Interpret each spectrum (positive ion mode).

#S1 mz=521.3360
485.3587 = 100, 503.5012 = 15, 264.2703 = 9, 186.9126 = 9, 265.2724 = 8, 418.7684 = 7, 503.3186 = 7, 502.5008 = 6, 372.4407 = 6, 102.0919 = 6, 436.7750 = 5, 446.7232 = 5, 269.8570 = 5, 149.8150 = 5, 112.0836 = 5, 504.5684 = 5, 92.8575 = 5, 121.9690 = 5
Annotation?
Mass differences fit HCl to 485.3587. Low-mass fragments fit 102.0919 C5H12NO+. tR 3.4 min.

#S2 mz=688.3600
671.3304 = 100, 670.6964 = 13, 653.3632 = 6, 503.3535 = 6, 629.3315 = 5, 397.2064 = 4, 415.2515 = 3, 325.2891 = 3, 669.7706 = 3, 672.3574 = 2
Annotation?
Candidate ion formulas, none certain: C40H51FN3O4S+ (score 0.09, explains 73%). tR 8.2 min.

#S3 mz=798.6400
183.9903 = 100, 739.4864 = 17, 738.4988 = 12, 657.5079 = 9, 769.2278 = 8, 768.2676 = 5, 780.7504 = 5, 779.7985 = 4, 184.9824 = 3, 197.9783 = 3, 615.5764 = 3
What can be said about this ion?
Tentative composition C46H89NO7P+. A better scan would help confirm this. tR 22.5 min.

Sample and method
Species: Homo sapiens
Mass spectrometer: LTQ Velos ETD
Clinical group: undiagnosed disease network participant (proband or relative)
Material: blood plasma
Method: LC-MS/MS lipidomics, positive mode
Study: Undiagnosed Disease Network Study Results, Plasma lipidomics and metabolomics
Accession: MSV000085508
